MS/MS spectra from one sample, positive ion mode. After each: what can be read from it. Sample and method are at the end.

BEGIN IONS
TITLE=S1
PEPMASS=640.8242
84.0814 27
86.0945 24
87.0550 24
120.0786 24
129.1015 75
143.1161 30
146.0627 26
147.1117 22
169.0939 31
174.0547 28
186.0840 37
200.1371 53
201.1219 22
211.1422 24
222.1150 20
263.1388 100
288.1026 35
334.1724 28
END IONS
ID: By mass alone: 147.1117 C6H15N2O2+, 87.0550 C3H7N2O+, 84.0814 C5H10N+. Often a marker: 84.0814 (lysine or pipecolate immonium); isomers are possible. RT = 5.5 min

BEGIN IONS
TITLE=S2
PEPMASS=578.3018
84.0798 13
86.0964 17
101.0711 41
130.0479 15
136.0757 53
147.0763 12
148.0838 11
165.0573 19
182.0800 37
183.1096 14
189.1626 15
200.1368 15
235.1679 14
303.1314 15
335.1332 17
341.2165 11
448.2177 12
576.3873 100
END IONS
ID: By mass alone: 101.0711 C4H9N2O+, 86.0964 C5H12N+, 84.0798 C5H10N+. Often a marker: 86.0964 (leucine or isoleucine immonium); isomers are possible. RT = 5.5 min

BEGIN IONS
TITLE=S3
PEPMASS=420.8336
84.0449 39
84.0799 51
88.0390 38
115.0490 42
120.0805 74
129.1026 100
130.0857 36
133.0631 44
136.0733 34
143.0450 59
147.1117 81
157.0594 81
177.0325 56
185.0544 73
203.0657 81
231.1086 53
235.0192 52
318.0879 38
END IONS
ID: By mass alone: 147.1117 C6H15N2O2+, 120.0805 C8H10N+, 115.0490 C4H7N2O2+, 88.0390 C3H6NO2+, 84.0799 C5H10N+, 84.0449 C4H6NO+. Often a marker: 120.0805 (phenylalanine immonium), 84.0799 (lysine or pipecolate immonium), 84.0449 (glutamate or glutamine fragment); isomers are possible. RT = 4.4 min

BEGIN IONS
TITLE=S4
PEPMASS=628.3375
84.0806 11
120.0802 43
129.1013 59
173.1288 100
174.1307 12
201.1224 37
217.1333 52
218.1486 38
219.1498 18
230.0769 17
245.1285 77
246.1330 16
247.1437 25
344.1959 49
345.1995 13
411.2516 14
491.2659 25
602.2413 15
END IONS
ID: By mass alone: 84.0806 C5H10N+. RT = 5.9 min

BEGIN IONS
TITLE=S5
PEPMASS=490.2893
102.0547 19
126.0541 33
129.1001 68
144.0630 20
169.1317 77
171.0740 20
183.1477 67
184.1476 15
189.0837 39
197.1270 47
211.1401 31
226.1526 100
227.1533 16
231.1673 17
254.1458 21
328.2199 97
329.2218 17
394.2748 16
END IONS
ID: By mass alone: 102.0547 C4H8NO2+. RT = 4.9 min

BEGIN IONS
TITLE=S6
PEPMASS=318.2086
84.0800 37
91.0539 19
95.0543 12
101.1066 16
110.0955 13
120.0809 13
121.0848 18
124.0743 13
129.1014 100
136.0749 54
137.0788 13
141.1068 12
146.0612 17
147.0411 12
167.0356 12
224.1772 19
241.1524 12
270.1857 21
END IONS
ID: By mass alone: 121.0848 C5H13O3+, 120.0809 C8H10N+, 101.1066 C5H13N2+, 91.0539 C7H7+, 84.0800 C5H10N+. Often a marker: 91.0539 (benzyl or tropylium), 84.0800 (lysine or pipecolate immonium); isomers are possible. RT = 4.8 min

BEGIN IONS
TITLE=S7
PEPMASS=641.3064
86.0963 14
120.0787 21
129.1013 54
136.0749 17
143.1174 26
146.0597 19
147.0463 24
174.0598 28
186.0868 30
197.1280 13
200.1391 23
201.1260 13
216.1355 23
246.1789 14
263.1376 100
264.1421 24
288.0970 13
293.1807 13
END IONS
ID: By mass alone: 86.0963 C5H12N+. RT = 5.5 min

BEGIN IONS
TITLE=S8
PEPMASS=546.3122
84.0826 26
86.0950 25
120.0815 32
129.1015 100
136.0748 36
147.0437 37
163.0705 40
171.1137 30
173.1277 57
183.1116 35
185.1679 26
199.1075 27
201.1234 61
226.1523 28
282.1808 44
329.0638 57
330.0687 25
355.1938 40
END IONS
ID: By mass alone: 120.0815 C8H10N+, 86.0950 C5H12N+. Often a marker: 120.0815 (phenylalanine immonium), 86.0950 (leucine or isoleucine immonium); isomers are possible. RT = 4.5 min

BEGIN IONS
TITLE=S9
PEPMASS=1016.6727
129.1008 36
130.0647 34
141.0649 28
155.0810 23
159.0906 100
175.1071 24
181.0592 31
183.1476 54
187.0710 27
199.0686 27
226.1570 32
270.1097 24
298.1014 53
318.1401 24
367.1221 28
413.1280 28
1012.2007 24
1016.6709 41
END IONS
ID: By mass alone: 130.0647 C9H8N+. Often a marker: 130.0647 (indole methylene); isomers are possible. RT = 5.8 min

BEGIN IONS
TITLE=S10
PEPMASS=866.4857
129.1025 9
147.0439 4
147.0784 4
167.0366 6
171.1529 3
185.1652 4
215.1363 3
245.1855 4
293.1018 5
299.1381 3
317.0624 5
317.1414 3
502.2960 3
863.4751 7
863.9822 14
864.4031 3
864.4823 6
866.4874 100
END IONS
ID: Unassigned. RT = 5.2 min

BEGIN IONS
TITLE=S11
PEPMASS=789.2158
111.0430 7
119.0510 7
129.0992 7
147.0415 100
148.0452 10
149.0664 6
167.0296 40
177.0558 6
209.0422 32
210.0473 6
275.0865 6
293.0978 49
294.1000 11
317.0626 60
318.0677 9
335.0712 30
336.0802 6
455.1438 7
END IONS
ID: Likely formula C37H40O19 ([M+H]+, ion C37H41O19+). Likely class: Flavonoids. RT = 4.9 min.
Peaks:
  m/z 111.0430 C6H7O2+
  m/z 177.0558 C10H9O3+
  m/z 209.0422 C10H9O5+
  m/z 293.0978 C22H13O+
  m/z 317.0626 C16H13O7+

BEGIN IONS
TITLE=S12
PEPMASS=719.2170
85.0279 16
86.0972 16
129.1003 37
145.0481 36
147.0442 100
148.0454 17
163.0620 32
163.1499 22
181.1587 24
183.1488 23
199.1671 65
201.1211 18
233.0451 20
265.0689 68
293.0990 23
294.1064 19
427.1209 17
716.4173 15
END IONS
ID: By mass alone: 86.0972 C5H12N+. Often a marker: 86.0972 (leucine or isoleucine immonium); isomers are possible. RT = 5.5 min

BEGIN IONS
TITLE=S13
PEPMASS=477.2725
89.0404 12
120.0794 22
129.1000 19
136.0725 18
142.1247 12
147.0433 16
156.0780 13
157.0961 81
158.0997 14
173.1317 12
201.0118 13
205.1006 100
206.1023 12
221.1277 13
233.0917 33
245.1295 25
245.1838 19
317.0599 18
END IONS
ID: Likely formula C21H40N4O6S ([M+H]+, ion C21H41N4O6S+). Likely class: Carboxylic acids and derivatives. This scan alone may not settle the call. RT = 5.2 min.
Peaks:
  m/z 89.0404 C4H9S+
  m/z 120.0794 C8H10N+
  m/z 147.0433 C9H7O2+
  m/z 157.0961 C7H13N2O2+
  m/z 173.1317 C13H17+
  m/z 221.1277 C12H17N2O2+
  m/z 233.0917 C12H13N2O3+
  m/z 245.1838 C12H25N2O3+

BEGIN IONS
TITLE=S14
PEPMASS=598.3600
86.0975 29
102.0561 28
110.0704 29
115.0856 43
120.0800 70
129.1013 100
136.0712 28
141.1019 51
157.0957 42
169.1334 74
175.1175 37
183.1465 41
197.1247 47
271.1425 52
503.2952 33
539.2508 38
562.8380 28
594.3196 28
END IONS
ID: By mass alone: 115.0856 C5H11N2O+, 102.0561 C4H8NO2+, 86.0975 C5H12N+. Often a marker: 86.0975 (leucine or isoleucine immonium); isomers are possible. RT = 5.0 min

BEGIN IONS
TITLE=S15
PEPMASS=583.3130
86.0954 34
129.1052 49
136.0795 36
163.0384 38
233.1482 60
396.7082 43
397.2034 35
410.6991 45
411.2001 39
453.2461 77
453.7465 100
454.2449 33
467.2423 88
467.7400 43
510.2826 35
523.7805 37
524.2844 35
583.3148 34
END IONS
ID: By mass alone: 86.0954 C5H12N+. Often a marker: 86.0954 (leucine or isoleucine immonium); isomers are possible. RT = 4.2 min

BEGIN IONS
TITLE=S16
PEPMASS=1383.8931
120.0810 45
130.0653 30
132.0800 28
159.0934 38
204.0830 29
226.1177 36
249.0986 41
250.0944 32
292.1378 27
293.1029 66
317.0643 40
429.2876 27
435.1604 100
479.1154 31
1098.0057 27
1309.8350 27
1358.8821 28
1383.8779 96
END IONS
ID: By mass alone: 130.0653 C9H8N+, 120.0810 C8H10N+. Often a marker: 130.0653 (indole methylene), 120.0810 (phenylalanine immonium); isomers are possible. RT = 5.4 min

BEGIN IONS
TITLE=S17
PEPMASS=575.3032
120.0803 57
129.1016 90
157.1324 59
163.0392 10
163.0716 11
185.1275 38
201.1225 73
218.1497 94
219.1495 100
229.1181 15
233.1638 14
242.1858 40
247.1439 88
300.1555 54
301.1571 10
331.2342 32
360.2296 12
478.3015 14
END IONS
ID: Likely formula C24H42N6O10 ([M+H]+, ion C24H43N6O10+). Likely class: Polypeptides. This scan alone may not settle the call. RT = 4.3 min.
Peaks:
  m/z 120.0803 C8H10N+
  m/z 157.1324 C8H17N2O+
  m/z 163.0392 C9H7O3+
  m/z 185.1275 C9H17N2O2+
  m/z 201.1225 C9H17N2O3+
  m/z 218.1497 C9H20N3O3+
  m/z 219.1495 C13H19N2O+
  m/z 233.1638 C14H21N2O+
  m/z 242.1858 C12H24N3O2+
  m/z 247.1439 C14H19N2O2+
  m/z 300.1555 C13H22N3O5+
  m/z 331.2342 C15H31N4O4+
  m/z 360.2296 C20H30N3O3+

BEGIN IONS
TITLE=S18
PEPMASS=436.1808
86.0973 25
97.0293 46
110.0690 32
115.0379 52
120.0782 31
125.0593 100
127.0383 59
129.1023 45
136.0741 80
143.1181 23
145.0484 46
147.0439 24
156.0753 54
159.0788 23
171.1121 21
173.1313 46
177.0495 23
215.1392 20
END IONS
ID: Tentative composition C18H30NO11+. RT = 4.3 min.
Peaks:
  m/z 97.0293 C5H5O2+
  m/z 115.0379 C5H7O3+
  m/z 125.0593 C7H9O2+
  m/z 127.0383 C6H7O3+
  m/z 145.0484 C6H9O4+
  m/z 147.0439 C9H7O2+
  m/z 159.0788 C11H11O+
  m/z 173.1313 C13H17+

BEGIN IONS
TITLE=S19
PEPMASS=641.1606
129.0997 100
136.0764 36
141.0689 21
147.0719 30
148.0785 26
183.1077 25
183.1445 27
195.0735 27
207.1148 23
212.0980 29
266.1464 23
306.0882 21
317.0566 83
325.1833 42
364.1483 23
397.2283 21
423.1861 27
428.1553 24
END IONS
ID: Losses from the precursor: C12H20O10 to 317.0566. By mass alone: 136.0764 C8H10NO+. Often a marker: 136.0764 (tyrosine immonium); isomers are possible. RT = 4.9 min

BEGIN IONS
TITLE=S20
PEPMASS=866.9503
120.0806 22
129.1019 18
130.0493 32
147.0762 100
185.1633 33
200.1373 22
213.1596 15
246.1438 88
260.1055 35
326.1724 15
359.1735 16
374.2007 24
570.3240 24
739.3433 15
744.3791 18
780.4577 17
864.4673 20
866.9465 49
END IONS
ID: By mass alone: 120.0806 C8H10N+. Often a marker: 120.0806 (phenylalanine immonium); isomers are possible. RT = 5.5 min

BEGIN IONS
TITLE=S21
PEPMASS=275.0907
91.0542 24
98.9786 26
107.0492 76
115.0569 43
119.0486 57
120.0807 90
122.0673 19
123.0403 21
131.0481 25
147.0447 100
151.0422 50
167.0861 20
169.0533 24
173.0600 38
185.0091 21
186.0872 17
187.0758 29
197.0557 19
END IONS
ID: By mass alone: 120.0807 C8H10N+, 91.0542 C7H7+. Often a marker: 120.0807 (phenylalanine immonium), 91.0542 (benzyl or tropylium); isomers are possible. RT = 4.6 min

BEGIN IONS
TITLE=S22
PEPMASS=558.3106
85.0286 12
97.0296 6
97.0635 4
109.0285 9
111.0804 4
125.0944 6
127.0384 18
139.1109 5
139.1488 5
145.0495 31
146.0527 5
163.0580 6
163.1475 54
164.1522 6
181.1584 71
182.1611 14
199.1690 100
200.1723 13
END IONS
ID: Likely formula C24H44O13 ([M+NH4]+, ion C24H48NO13+). This scan alone may not settle the call. RT = 5.5 min.
Peaks:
  m/z 85.0286 C4H5O2+
  m/z 97.0296 C5H5O2+
  m/z 97.0635 C6H9O+
  m/z 109.0285 C6H5O2+
  m/z 111.0804 C7H11O+
  m/z 125.0944 C8H13O+
  m/z 127.0384 C6H7O3+
  m/z 139.1109 C9H15O+
  m/z 139.1488 C10H19+
  m/z 145.0495 C6H9O4+
  m/z 163.1475 C12H19+
  m/z 181.1584 C12H21O+
  m/z 199.1690 C12H23O2+

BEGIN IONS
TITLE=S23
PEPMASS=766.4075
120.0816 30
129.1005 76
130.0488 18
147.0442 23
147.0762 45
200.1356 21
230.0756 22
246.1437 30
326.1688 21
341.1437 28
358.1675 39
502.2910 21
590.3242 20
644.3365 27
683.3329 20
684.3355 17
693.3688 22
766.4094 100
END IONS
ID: By mass alone: 120.0816 C8H10N+. Often a marker: 120.0816 (phenylalanine immonium); isomers are possible. RT = 5.0 min

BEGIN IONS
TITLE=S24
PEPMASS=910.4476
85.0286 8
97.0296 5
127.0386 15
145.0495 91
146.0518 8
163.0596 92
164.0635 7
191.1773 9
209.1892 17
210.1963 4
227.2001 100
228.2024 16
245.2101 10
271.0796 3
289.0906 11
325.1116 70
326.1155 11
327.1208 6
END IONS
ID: By mass alone: 97.0296 C5H5O2+, 85.0286 C4H5O2+. RT = 5.8 min

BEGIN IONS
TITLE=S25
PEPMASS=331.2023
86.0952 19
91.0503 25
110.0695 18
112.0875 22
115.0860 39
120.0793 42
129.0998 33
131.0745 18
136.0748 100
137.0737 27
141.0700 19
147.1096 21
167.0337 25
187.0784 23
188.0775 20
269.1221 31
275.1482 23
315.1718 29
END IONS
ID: By mass alone: 141.0700 C11H9+, 115.0860 C5H11N2O+, 86.0952 C5H12N+. Often a marker: 86.0952 (leucine or isoleucine immonium); isomers are possible. RT = 4.3 min

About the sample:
Source: Solanum tuberosum
MS platform: maXis Impact
Sample metadata: strain: All Blue; material: potato tuber; flesh color: Purple; treatment: Steamed; method: C18 reversed-phase, positive polarity, maXis Impact
Title: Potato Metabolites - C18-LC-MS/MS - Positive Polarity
Keywords: Potato metabolites
Repository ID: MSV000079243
